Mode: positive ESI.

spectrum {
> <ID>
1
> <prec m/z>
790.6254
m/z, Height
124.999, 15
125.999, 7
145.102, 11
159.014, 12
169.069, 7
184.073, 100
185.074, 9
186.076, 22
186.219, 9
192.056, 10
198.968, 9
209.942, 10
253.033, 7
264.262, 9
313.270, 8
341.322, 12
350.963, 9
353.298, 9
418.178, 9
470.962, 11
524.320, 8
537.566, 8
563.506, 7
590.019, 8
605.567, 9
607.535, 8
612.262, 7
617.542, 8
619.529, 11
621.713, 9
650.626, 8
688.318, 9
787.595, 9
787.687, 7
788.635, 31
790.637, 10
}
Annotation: Ion formula probably C44H87NO8P+. The selected precursor is its M+2 isotope peak. (p = 0.60). RT = 12.1 min

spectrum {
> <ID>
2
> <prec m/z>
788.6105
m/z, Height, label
81.097, 10, 
124.997, 11, 
135.115, 7, C10H15+
170.022, 9, 
184.073, 100, C5H15NO4P+
185.081, 10, C9H13O4+
234.036, 15, 
261.919, 8, 
265.253, 13, C18H33O+
301.677, 9, 
323.052, 6, 
335.256, 7, C21H35O3+
375.937, 9, 
392.173, 7, 
451.018, 9, 
459.441, 7, C28H59O4+
474.276, 7, 
539.199, 8, 
550.735, 12, 
603.543, 11, 
605.552, 6, C39H73O4+
617.547, 7, C40H73O4+
632.165, 7, 
634.907, 7, 
644.596, 11, C42H78NO3+
654.149, 6, 
654.266, 7, 
675.326, 8, 
676.944, 8, 
690.144, 7, 
726.771, 10, 
732.091, 7, 
746.077, 10, 
767.249, 8, 
786.617, 13, 
788.620, 17, 
}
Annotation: C44H87NO8P+; most likely C44H86NO8P as [M+H]+. No structure assigned. This scan alone may not settle the call. (p = 0.80). RT = 12.0 min

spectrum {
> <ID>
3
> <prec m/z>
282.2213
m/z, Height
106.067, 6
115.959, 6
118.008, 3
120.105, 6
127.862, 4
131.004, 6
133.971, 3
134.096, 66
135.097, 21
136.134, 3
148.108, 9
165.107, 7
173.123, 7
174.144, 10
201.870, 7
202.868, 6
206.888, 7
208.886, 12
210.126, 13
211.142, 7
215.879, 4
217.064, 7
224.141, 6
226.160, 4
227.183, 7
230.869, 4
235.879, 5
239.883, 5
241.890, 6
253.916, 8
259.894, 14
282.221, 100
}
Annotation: Ion formula probably C20H28N+. RT = 12.4 min

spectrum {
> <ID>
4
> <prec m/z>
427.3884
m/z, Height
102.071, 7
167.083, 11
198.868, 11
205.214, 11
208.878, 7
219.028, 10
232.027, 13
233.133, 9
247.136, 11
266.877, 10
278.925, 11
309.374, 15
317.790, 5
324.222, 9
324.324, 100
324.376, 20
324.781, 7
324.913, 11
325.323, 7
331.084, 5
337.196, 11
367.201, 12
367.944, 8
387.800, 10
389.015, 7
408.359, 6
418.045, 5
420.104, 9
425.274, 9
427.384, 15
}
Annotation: Tentative formulas, best first: C25H51N2O3+ (33% of fragment height). RT = 10.3 min

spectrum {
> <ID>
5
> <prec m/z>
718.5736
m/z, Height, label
110.118, 10, 
117.090, 9, C6H13O2+
124.999, 12, C2H6O4P+
150.139, 11, 
170.198, 11, 
181.163, 11, 
184.073, 100, C5H15NO4P+
184.115, 12, 
185.071, 15, 
209.050, 10, 
283.311, 11, 
308.290, 18, 
339.292, 14, 
378.365, 15, 
379.278, 10, 
428.291, 9, 
451.031, 10, 
480.321, 9, 
506.342, 11, 
513.412, 10, 
542.573, 10, 
575.507, 19, C37H67O4+
577.551, 46, C38H73O3+
578.115, 11, 
578.420, 9, C30H61NO7P+
578.555, 33, 
579.563, 13, 
579.640, 10, 
580.550, 10, 
620.296, 9, 
645.449, 11, 
679.050, 10, 
715.523, 9, 
716.532, 12, 
716.639, 9, 
718.582, 37, 
}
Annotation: Ion formula probably C40H81NO7P+. (p = 0.57). RT = 13.5 min

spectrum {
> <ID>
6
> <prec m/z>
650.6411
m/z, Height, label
98.981, 15, 
107.083, 8, 
109.098, 8, 
121.100, 14, C9H13+
147.120, 9, 
150.015, 8, 
151.869, 8, 
173.005, 13, 
173.117, 9, C9H17O3+
237.141, 8, 
252.270, 29, C17H34N+
262.255, 12, C18H32N+
264.266, 100, C18H34N+
265.274, 27, 
266.284, 8, C18H36N+
268.301, 19, C18H38N+
281.120, 7, 
282.277, 19, C18H36NO+
292.312, 15, 
299.059, 8, 
337.224, 10, 
384.370, 9, 
419.293, 9, 
429.081, 10, 
508.223, 9, 
565.892, 8, 
614.626, 19, C42H80NO+ loss of 2 H2O
630.606, 11, 
631.619, 12, 
632.630, 42, C42H82NO2+ loss of H2O
633.629, 32, 
634.623, 23, 
634.696, 11, 
635.627, 11, 
647.458, 16, 
648.609, 8, 
}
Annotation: C42H84NO3+; most likely C42H83NO3 as [M+H]+. No structure assigned. (p = 0.74). RT = 13.5 min

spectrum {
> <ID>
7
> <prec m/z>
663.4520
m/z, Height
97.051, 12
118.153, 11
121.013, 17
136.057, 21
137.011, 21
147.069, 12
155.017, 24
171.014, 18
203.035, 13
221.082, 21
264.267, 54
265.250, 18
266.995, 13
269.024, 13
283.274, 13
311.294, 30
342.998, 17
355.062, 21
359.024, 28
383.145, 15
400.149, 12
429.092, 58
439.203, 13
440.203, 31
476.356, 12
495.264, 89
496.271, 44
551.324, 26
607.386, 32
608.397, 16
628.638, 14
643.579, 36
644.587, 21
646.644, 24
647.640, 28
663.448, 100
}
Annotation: Ion formula probably C42H64O4P+. This scan alone may not settle the call. Much of the strong signal is not assigned to this ion. RT = 13.6 min

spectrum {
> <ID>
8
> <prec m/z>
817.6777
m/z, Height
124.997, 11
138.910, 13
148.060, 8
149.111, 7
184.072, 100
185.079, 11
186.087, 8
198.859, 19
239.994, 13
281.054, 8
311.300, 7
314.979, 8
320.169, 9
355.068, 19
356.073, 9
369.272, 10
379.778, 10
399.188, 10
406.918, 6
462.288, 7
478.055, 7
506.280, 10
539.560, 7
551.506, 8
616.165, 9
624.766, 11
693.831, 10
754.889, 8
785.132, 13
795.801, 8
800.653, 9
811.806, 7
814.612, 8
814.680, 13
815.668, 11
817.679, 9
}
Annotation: A weak lead: PC O-38:2, C46H90NO7P, [M+NH4]+. RT = 11.3 min

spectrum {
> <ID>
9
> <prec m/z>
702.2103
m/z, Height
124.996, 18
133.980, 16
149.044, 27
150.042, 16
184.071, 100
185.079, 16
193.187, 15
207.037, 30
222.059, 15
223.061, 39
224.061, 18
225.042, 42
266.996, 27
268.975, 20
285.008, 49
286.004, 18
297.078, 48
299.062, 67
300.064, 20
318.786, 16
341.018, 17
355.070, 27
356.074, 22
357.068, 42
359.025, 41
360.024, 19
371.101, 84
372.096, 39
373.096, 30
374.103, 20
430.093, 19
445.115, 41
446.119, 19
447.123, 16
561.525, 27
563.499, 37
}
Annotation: Likely siloxane background ion. This scan alone may not settle the call. (p = 0.92). RT = 13.6 min

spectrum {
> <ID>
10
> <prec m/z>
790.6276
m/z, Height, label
50.022, 5, 
98.985, 6, H4O4P+
125.004, 5, 
171.078, 5, 
184.074, 100, 
184.106, 6, 
185.073, 9, 
185.152, 5, C11H21O2+
225.034, 5, 
249.130, 5, 
269.250, 5, C17H33O2+
283.311, 4, 
325.049, 4, 
343.308, 4, 
345.060, 5, 
471.268, 5, 
525.372, 5, 
529.262, 5, 
576.415, 5, 
603.546, 6, C36H76O4P+
605.545, 5, C39H73O4+
606.580, 7, C39H76NO3+
649.577, 6, C41H77O5+
728.836, 4, 
757.584, 5, 
786.603, 5, 
787.606, 6, 
787.680, 11, 
788.644, 9, 
790.633, 16, C44H89NO8P+ precursor
}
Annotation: Ion formula probably C44H89NO8P+. (p = 0.90). RT = 12.8 min

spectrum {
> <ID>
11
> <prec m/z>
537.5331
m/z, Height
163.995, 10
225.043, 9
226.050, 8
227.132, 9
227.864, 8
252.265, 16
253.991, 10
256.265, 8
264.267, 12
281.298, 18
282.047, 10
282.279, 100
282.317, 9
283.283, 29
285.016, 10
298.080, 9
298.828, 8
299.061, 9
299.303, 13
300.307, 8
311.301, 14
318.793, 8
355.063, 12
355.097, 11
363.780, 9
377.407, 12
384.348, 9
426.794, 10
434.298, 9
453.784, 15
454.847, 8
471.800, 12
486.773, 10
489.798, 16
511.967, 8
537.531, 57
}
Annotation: Ion formula probably C34H69N2O2+. This scan alone may not settle the call. RT = 13.2 min

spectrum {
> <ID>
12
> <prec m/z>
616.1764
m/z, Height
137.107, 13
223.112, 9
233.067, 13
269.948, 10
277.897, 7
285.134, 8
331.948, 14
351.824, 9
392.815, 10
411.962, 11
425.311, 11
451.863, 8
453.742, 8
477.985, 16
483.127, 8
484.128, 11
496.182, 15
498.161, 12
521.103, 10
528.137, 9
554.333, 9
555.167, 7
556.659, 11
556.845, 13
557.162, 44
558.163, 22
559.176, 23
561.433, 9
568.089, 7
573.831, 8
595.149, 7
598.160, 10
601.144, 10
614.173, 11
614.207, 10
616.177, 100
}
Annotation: Precursor loses H2O to 598.160, C5H8O4 to 484.128. RT = 10.7 min

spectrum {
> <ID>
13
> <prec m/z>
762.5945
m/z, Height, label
98.984, 4, H4O4P+
100.989, 5, 
103.101, 5, 
121.026, 4, C7H5O2+
125.001, 4, C2H6O4P+
153.089, 4, C9H13O2+
184.073, 100, C5H15NO4P+
184.126, 4, 
185.012, 5, 
185.076, 12, 
187.086, 5, 
213.006, 4, 
214.980, 4, 
256.924, 5, 
257.980, 4, 
263.233, 5, 
286.011, 4, 
329.238, 5, 
441.357, 5, C26H49O5+
603.470, 5, C34H68O6P+
618.555, 4, C36H77NO4P+
759.630, 5, 
760.677, 6, 
762.602, 21, C42H85NO8P+ precursor
}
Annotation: A weak lead: PC 34:0, C42H84NO8P, [M+H]+. This scan alone may not settle the call. (p = 0.67). RT = 13.1 min

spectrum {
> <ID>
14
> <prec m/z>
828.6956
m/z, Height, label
124.999, 6, 
136.071, 7, C3H10N3O3+
156.992, 9, 
168.981, 7, 
184.073, 100, 
207.100, 7, C12H15O3+
213.157, 6, C11H21N2O2+
307.983, 8, 
309.216, 5, 
337.955, 6, 
354.663, 6, 
454.300, 7, 
461.365, 5, 
541.949, 5, 
547.219, 6, 
556.882, 6, 
587.492, 7, 
601.933, 5, 
616.159, 7, 
641.607, 5, 
642.619, 5, 
643.996, 5, 
657.117, 6, 
679.968, 8, 
688.626, 5, 
711.546, 5, 
712.814, 5, 
729.018, 5, 
748.006, 9, 
749.915, 8, 
790.281, 6, 
790.957, 5, 
812.820, 5, 
825.993, 6, 
826.467, 5, 
828.697, 16, C47H95N3O6P+ precursor
}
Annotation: Ion formula probably C47H95N3O6P+. This ion alone may not settle the call. (p = 0.64). RT = 11.1 min

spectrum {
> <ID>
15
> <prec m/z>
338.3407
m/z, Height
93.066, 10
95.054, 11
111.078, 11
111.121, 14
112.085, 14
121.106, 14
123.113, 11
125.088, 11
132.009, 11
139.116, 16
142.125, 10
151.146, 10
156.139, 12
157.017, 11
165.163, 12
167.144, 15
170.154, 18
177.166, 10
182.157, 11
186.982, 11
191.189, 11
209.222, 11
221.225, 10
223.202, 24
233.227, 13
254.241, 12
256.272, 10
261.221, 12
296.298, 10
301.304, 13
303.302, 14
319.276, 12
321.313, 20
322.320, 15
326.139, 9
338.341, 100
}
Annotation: Ion formula probably C22H44NO+. RT = 13.3 min

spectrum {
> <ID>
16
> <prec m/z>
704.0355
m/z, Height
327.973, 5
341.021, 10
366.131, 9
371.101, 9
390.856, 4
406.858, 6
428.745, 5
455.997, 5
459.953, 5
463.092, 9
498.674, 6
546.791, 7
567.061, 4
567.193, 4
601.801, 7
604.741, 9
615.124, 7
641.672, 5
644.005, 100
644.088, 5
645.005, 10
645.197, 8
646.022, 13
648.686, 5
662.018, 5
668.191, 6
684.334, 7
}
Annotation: Tentative formulas, best first: C19H22F3NO22P+ (58% of fragment height). Under C19H22F3NO22P+: peaks explained: 662.018 C17H20F3NO21P+, 646.022 C17H20F3NO20P+, 644.005 C17H18F3NO20P+, 406.858 C2O22P+. Precursor loses C2H4O2 to 644.005. RT = 1.8 min

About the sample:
Source given for the study: mixed oral bacterial isolates
Mass spectrometer: maXis
Run details: medium: SHI medium with sucrose; material: biofilm extract
Title: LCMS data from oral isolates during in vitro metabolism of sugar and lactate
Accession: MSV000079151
